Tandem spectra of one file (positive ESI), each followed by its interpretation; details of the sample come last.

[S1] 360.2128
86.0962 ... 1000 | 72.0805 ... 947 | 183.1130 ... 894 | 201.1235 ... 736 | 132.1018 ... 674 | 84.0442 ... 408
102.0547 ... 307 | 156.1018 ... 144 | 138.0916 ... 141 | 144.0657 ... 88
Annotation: Tentatively Glu-Val-Leu, CC(C)CC(NC(=O)C(NC(=O)C(N)CCC(=O)O)C(C)C)C(=O)O or a related isomer (C16H29N3O6, [M+H]+). Likely class: Polypeptides. Retention 3.2 min.
Peak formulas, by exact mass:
72.0805 C4H10N+
84.0442 C4H6NO+
86.0962 C5H12N+
102.0547 C4H8NO2+
132.1018 C6H14NO2+
138.0916 C8H12NO+
144.0657 C6H10NO3+
156.1018 C8H14NO2+
183.1130 C9H15N2O2+
201.1235 C9H17N2O3+
Ranked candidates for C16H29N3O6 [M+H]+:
0.30 Glu-Val-Ile, CCC(C)C(NC(=O)C(NC(=O)C(N)CCC(=O)O)C(C)C)C(=O)O
0.10 Glu-Val-Leu, CC(C)CC(NC(=O)C(NC(=O)C(N)CCC(=O)O)C(C)C)C(=O)O
0.60 something else

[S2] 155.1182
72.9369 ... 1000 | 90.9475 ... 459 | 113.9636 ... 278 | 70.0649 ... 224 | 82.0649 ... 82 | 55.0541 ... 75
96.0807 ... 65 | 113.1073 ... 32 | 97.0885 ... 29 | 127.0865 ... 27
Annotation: Ion formula probably C8H15N2O+. Much of the strong signal is not assigned to this ion. Retention 3.2 min.

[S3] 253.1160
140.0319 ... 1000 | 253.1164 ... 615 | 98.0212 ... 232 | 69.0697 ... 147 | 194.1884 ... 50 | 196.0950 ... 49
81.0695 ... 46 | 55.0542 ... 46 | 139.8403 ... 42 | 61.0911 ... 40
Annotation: Ion formula probably C10H18N2NaO4+. Retention 3.2 min.
Peak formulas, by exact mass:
55.0542 C4H7+
69.0697 C5H9+
81.0695 C6H9+
98.0212 C2H5NNaO2+
140.0319 C4H7NNaO3+
196.0950 C8H15NNaO3+ loss of C2H3NO
253.1164 C10H18N2NaO4+ precursor

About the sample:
Organism or sample type: Amycolatopsis japonicum
Mass spectrometer: Orbitrap ID-X
Preparation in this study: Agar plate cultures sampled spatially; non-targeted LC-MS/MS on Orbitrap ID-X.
Sample metadata: setting: agar plate
Study: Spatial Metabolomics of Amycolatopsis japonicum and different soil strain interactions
